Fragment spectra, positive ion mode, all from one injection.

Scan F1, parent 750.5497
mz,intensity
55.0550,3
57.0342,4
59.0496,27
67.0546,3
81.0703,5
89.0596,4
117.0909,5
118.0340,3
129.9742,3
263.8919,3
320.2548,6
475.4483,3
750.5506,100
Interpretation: A weak lead: HexCer 35:2;O3, C41H77NO9, [M+Na]+. Another ion of the same compound would help confirm this. (p = 0.62). RT = 9.2 min.
Peak formulas, by exact mass: 750.5506 C41H77NNaO9+ (precursor) | 475.4483 C30H60NaO2+ | 320.2548 C18H35NNaO2+ | 129.9742 CHNNaO5+ | 117.0909 C6H13O2+ | 81.0703 C6H9+ | 67.0546 C5H7+ | 59.0496 C3H7O+ | 57.0342 C3H5O+ | 55.0550 C4H7+

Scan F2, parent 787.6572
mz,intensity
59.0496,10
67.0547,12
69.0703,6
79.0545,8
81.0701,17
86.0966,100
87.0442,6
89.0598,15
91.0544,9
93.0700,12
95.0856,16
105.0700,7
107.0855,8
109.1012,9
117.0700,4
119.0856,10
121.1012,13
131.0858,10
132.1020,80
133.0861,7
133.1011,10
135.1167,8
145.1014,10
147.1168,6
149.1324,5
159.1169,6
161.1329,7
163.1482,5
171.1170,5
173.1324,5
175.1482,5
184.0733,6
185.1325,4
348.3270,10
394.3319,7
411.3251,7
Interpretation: A weak lead: FA 18:2 amide of leucine, C24H43NO3, [2M+H]+. Another ion of the same compound would help confirm this. (p = 0.58). RT = 7.7 min.
Peak formulas, by exact mass: 411.3251 C28H43O2+ | 394.3319 C24H44NO3+ | 348.3270 C23H42NO+ | 185.1325 C14H17+ | 175.1482 C13H19+ | 173.1324 C13H17+ | 171.1170 C13H15+ | 163.1482 C12H19+ | 161.1329 C12H17+ | 159.1169 C12H15+ | 149.1324 C11H17+ | 147.1168 C11H15+ | 145.1014 C11H13+ | 135.1167 C10H15+ | 133.1011 C10H13+ | 132.1020 C6H14NO2+ | 131.0858 C10H11+ | 119.0856 C9H11+ | 117.0700 C9H9+ | 109.1012 C8H13+ | 107.0855 C8H11+ | 105.0700 C8H9+ | 95.0856 C7H11+ | 93.0700 C7H9+ | 91.0544 C7H7+ | 87.0442 C4H7O2+ | 86.0966 C5H12N+ | 81.0701 C6H9+ | 79.0545 C6H7+ | 69.0703 C5H9+ | 67.0547 C5H7+ | 59.0496 C3H7O+

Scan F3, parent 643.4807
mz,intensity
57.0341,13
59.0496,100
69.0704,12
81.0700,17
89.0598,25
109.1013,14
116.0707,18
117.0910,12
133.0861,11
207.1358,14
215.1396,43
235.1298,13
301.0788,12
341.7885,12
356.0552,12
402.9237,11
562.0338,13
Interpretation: Low-mass fragments fit 133.0861 C6H13O3+, 117.0910 C6H13O2+, 116.0707 C5H10NO2+, 109.1013 C8H13+, 89.0598 C4H9O2+, 81.0700 C6H9+, 69.0704 C5H9+, 59.0496 C3H7O+, 57.0341 C3H5O+. Commonly read as 89.0598 (polyethylene glycol unit), though other structures fit. RT = 8.9 min

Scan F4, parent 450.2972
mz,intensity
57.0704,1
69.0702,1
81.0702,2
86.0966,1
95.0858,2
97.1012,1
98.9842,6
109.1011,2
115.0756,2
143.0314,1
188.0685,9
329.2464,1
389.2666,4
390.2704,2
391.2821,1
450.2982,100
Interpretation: A weak lead: FA 18:2 amide of phenylalanine, C27H41NO3, [M+Na]+. Another ion of the same compound would help confirm this. (p = 0.58). RT = 7.7 min.
Peak formulas, by exact mass: 450.2982 C27H41NNaO3+ (precursor) | 188.0685 C9H11NNaO2+ | 115.0756 C6H11O2+ | 109.1011 C8H13+ | 97.1012 C7H13+ | 95.0858 C7H11+ | 86.0966 C5H12N+ | 81.0702 C6H9+ | 69.0702 C5H9+ | 57.0704 C4H9+

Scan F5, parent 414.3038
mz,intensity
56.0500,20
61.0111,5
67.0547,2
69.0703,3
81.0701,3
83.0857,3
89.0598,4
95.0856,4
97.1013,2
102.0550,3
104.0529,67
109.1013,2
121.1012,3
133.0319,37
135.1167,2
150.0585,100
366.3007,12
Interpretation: Probably FA 18:1 amide of methionine, C23H43NO3S, as [M+H]+. (p = 0.78). RT = 7.9 min.
Peak formulas, by exact mass: 366.3007 C22H40NO3+ loss of CH4S | 150.0585 C5H12NO2S+ | 133.0319 C5H9O2S+ | 104.0529 C4H10NS+ | 95.0856 C7H11+ | 61.0111 C2H5S+ | 56.0500 C3H6N+

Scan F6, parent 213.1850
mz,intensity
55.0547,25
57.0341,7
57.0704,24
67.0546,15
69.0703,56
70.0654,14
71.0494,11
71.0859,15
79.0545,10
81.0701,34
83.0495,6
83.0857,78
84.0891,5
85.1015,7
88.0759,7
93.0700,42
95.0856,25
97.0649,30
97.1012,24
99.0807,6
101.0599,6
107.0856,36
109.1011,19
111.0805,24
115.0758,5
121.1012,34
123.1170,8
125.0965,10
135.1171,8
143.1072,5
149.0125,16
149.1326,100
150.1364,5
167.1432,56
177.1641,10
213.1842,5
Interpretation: Losses from the precursor: 2 H2O to 177.1641, C2H6O to 167.1432. Low-mass fragments fit 167.1432 C11H19O+, 143.1072 C8H15O2+, 125.0965 C8H13O+, 123.1170 C9H15+, 111.0805 C7H11O+, 109.1011 C8H13+, 101.0599 C5H9O2+, 99.0807 C6H11O+, 97.1012 C7H13+, 97.0649 C6H9O+, 95.0856 C7H11+, 85.1015 C6H13+, 83.0857 C6H11+, 83.0495 C5H7O+, 81.0701 C6H9+, 71.0859 C5H11+, 71.0494 C4H7O+, 69.0703 C5H9+, 67.0546 C5H7+, 57.0704 C4H9+, 57.0341 C3H5O+, 55.0547 C4H7+. RT = 7.7 min

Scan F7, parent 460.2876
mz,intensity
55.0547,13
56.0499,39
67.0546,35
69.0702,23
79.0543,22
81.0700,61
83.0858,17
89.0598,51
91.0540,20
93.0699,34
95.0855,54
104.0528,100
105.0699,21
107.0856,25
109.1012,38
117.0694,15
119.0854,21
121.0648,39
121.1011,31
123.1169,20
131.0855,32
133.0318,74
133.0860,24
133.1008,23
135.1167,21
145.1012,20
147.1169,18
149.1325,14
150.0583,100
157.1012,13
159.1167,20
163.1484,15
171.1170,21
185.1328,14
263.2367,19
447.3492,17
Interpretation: A weak lead: FA 22:6 amide of methionine, C27H41NO3S, [M+H]+. (p = 0.66). RT = 7.4 min.
Peak formulas, by exact mass: 263.2367 C18H31O+ | 185.1328 C14H17+ | 171.1170 C13H15+ | 163.1484 C12H19+ | 159.1167 C12H15+ | 157.1012 C12H13+ | 150.0583 C5H12NO2S+ | 149.1325 C11H17+ | 147.1169 C11H15+ | 145.1012 C11H13+ | 135.1167 C10H15+ | 133.1008 C10H13+ | 133.0318 C5H9O2S+ | 131.0855 C10H11+ | 123.1169 C9H15+ | 121.0648 C8H9O+ | 119.0854 C9H11+ | 117.0694 C9H9+ | 109.1012 C8H13+ | 107.0856 C8H11+ | 105.0699 C8H9+ | 104.0528 C4H10NS+ | 95.0855 C7H11+ | 93.0699 C7H9+ | 91.0540 C7H7+ | 83.0858 C6H11+ | 81.0700 C6H9+ | 79.0543 C6H7+ | 69.0702 C5H9+ | 67.0546 C5H7+ | 56.0499 C3H6N+ | 55.0547 C4H7+

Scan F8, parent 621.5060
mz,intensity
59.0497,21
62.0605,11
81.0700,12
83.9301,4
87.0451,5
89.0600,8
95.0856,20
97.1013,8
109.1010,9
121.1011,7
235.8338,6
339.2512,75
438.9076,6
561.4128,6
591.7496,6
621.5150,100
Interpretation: Low-mass fragments fit 109.1010 C8H13+, 97.1013 C7H13+, 95.0856 C7H11+, 89.0600 C4H9O2+, 81.0700 C6H9+, 62.0605 C2H8NO+, 59.0497 C3H7O+. RT = 9.0 min

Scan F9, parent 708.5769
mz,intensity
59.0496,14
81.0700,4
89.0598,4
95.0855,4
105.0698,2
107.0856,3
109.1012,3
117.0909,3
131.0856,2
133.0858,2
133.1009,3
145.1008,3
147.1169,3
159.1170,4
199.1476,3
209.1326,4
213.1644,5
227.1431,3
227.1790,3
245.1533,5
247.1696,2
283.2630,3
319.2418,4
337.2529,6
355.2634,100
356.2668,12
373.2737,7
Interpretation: Formula candidates: C42H78NO7+ (score 0.86, explains 93%). Top candidate: [M+H]+ of C42H77NO7. If C42H78NO7+: main product ions: 373.2737 C24H37O3+, 355.2634 C24H35O2+, 337.2529 C24H33O+, 319.2418 C24H31+, 245.1533 C16H21O2+, 213.1644 C16H21+, 209.1326 C16H17+, 81.0700 C6H9+, 59.0496 C3H7O+. RT = 8.6 min

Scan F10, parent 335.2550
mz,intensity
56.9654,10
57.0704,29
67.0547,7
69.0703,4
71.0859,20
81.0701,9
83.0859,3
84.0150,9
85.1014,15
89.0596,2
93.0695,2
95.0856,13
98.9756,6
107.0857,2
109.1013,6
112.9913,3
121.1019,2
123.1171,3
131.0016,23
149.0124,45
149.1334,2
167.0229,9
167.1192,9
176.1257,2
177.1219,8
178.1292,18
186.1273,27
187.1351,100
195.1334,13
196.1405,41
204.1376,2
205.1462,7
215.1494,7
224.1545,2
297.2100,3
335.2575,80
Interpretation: Ion formula C19H36NaO3+; adduct and structure open. Another ion of the same compound would help confirm this. Much of the strong signal is not assigned to this ion. RT = 8.0 min

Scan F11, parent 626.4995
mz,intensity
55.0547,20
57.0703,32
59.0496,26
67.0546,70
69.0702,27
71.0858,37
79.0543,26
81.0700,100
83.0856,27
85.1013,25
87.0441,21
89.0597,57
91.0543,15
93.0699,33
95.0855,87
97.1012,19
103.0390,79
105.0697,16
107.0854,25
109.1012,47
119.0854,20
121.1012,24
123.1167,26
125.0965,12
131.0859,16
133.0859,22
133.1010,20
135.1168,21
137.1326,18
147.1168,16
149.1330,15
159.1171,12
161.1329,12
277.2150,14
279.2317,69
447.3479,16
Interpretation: Likely formula C36H64O7 ([M+NH4]+, ion C36H68NO7+). Likely class: Fatty Acyls. (p = 0.90). RT = 8.3 min.
Peak formulas, by exact mass: 279.2317 C18H31O2+ | 277.2150 C18H29O2+ | 161.1329 C12H17+ | 159.1171 C12H15+ | 149.1330 C11H17+ | 147.1168 C11H15+ | 137.1326 C10H17+ | 135.1168 C10H15+ | 133.1010 C10H13+ | 131.0859 C10H11+ | 125.0965 C8H13O+ | 123.1167 C9H15+ | 119.0854 C9H11+ | 109.1012 C8H13+ | 107.0854 C8H11+ | 105.0697 C8H9+ | 103.0390 C4H7O3+ | 97.1012 C7H13+ | 95.0855 C7H11+ | 93.0699 C7H9+ | 91.0543 C7H7+ | 87.0441 C4H7O2+ | 85.1013 C6H13+ | 83.0856 C6H11+ | 81.0700 C6H9+ | 79.0543 C6H7+ | 71.0858 C5H11+ | 69.0702 C5H9+ | 67.0546 C5H7+ | 59.0496 C3H7O+ | 57.0703 C4H9+ | 55.0547 C4H7+

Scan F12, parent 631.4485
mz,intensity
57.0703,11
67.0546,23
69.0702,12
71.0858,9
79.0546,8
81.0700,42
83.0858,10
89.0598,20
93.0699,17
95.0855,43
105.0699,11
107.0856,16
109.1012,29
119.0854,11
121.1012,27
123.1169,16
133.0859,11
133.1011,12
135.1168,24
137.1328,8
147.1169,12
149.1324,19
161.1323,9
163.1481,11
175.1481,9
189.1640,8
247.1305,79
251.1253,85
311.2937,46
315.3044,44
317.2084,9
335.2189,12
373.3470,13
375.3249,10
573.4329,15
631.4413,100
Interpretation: Low-mass fragments fit 163.1481 C12H19+, 161.1323 C12H17+, 149.1324 C11H17+, 147.1169 C11H15+, 137.1328 C10H17+, 135.1168 C10H15+, 133.1011 C10H13+, 133.0859 C6H13O3+, 123.1169 C9H15+, 119.0854 C9H11+, 109.1012 C8H13+, 107.0856 C8H11+, 105.0699 C8H9+, 95.0855 C7H11+, 93.0699 C7H9+, 89.0598 C4H9O2+, 83.0858 C6H11+, 81.0700 C6H9+, 79.0546 C6H7+, 71.0858 C5H11+, 69.0702 C5H9+, 67.0546 C5H7+, 57.0703 C4H9+. Commonly read as 89.0598 (polyethylene glycol unit), though other structures fit. RT = 8.3 min

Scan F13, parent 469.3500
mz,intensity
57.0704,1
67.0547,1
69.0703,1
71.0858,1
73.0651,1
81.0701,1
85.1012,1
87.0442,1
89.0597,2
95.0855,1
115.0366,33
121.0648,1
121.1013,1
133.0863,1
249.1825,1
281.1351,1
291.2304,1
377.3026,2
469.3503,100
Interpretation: Low-mass fragments fit 89.0597 C4H9O2+. Formula candidates: C25H50NaO6+ (score 0.11, explains 92%). RT = 7.3 min

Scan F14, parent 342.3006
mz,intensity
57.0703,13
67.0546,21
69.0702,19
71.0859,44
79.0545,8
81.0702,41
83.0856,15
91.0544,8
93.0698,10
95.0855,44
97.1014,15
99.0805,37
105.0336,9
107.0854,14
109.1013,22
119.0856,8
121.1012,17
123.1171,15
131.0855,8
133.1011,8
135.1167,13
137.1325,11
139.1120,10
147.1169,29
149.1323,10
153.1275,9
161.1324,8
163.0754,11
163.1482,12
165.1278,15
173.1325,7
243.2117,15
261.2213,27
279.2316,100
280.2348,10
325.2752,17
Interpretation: A weak lead: FA 18:2;O ethyl ester, C20H36O3, [M+NH4]+. (p = 0.67). RT = 7.9 min.
Peak formulas, by exact mass: 325.2752 C20H37O3+ loss of NH3 | 279.2316 C18H31O2+ loss of C2H9NO | 261.2213 C18H29O+ loss of C2H11NO2 | 243.2117 C18H27+ loss of C2H13NO3 | 173.1325 C13H17+ | 165.1278 C11H17O+ | 163.1482 C12H19+ | 161.1324 C12H17+ | 153.1275 C10H17O+ | 149.1323 C11H17+ | 147.1169 C11H15+ | 139.1120 C9H15O+ | 137.1325 C10H17+ | 135.1167 C10H15+ | 133.1011 C10H13+ | 131.0855 C10H11+ | 123.1171 C9H15+ | 119.0856 C9H11+ | 109.1013 C8H13+ | 107.0854 C8H11+ | 105.0336 C7H5O+ | 99.0805 C6H11O+ | 97.1014 C7H13+ | 95.0855 C7H11+ | 93.0698 C7H9+ | 91.0544 C7H7+ | 83.0856 C6H11+ | 81.0702 C6H9+ | 79.0545 C6H7+ | 71.0859 C5H11+ | 69.0702 C5H9+ | 67.0546 C5H7+ | 57.0703 C4H9+

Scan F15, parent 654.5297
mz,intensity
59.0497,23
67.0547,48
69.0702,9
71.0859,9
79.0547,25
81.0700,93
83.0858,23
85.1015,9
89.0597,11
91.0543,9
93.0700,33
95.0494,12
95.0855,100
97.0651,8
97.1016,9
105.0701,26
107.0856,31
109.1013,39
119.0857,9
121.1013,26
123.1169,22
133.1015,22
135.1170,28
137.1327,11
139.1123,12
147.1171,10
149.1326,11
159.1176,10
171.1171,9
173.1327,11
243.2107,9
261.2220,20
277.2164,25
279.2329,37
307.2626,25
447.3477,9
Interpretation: Likely formula C38H68O7 ([M+NH4]+, ion C38H72NO7+). (p = 0.73). RT = 9.0 min.
Peak formulas, by exact mass: 307.2626 C20H35O2+ | 279.2329 C18H31O2+ | 277.2164 C18H29O2+ | 261.2220 C18H29O+ | 243.2107 C18H27+ | 173.1327 C13H17+ | 171.1171 C13H15+ | 159.1176 C12H15+ | 149.1326 C11H17+ | 147.1171 C11H15+ | 139.1123 C9H15O+ | 137.1327 C10H17+ | 135.1170 C10H15+ | 133.1015 C10H13+ | 123.1169 C9H15+ | 119.0857 C9H11+ | 109.1013 C8H13+ | 107.0856 C8H11+ | 105.0701 C8H9+ | 97.1016 C7H13+ | 97.0651 C6H9O+ | 95.0855 C7H11+ | 95.0494 C6H7O+ | 93.0700 C7H9+ | 91.0543 C7H7+ | 85.1015 C6H13+ | 83.0858 C6H11+ | 81.0700 C6H9+ | 79.0547 C6H7+ | 71.0859 C5H11+ | 69.0702 C5H9+ | 67.0547 C5H7+ | 59.0497 C3H7O+

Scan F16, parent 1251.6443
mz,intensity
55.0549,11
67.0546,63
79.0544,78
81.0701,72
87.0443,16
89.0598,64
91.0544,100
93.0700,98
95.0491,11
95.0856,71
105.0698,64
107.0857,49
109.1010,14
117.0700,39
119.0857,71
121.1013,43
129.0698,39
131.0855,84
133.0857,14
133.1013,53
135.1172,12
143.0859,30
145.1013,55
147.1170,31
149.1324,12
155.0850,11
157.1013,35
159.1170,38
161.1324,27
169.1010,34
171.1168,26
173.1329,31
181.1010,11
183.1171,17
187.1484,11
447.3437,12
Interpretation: Low-mass fragments fit 173.1329 C13H17+, 171.1168 C13H15+, 169.1010 C13H13+, 161.1324 C12H17+, 159.1170 C12H15+, 157.1013 C12H13+, 155.0850 C12H11+, 149.1324 C11H17+, 147.1170 C11H15+, 145.1013 C11H13+, 143.0859 C11H11+, 135.1172 C10H15+, 133.1013 C10H13+, 131.0855 C10H11+, 129.0698 C10H9+, 119.0857 C9H11+, 117.0700 C9H9+, 109.1010 C8H13+, 107.0857 C8H11+, 105.0698 C8H9+, 95.0856 C7H11+, 95.0491 C6H7O+, 93.0700 C7H9+, 91.0544 C7H7+, 89.0598 C4H9O2+, 87.0443 C4H7O2+, 81.0701 C6H9+, 79.0544 C6H7+, 67.0546 C5H7+, 55.0549 C4H7+. Commonly read as 91.0544 (benzyl or tropylium), 89.0598 (polyethylene glycol unit), though other structures fit. RT = 8.1 min

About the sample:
Species: Homo sapiens
Instrument: Q Exactive
Study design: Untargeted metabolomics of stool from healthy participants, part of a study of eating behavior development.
Material: stool
Method: C18 RP-UHPLC, Q Exactive, positive mode
Extract: ethanol-water (9:1)
Clinical group: healthy
Title: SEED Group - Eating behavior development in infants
Tags: Metabolomics
